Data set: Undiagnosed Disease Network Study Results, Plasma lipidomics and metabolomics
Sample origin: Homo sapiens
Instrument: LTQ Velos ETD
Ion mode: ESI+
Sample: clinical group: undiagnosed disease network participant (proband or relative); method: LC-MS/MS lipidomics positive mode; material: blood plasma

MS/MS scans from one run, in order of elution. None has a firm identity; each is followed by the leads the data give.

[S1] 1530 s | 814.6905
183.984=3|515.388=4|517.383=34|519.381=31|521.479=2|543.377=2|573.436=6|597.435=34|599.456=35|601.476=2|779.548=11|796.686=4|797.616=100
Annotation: Ion formula probably C51H92NO6+. This scan alone may not settle the call. Some main peaks are unassigned, so the spectrum may be mixed.

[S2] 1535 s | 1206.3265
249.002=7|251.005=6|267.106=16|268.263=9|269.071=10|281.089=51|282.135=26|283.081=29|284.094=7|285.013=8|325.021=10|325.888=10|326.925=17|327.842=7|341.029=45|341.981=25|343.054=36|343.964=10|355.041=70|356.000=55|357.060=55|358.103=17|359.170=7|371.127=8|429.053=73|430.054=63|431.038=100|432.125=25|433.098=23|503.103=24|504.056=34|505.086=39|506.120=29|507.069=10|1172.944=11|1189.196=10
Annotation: Likely siloxane background ion. This scan alone may not settle the call. Confidence 0.93.

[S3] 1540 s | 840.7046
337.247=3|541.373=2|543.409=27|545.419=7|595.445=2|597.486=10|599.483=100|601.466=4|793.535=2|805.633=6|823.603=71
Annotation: Ion formula probably C53H94NO6+. Some main peaks are unassigned, so the spectrum may be mixed.
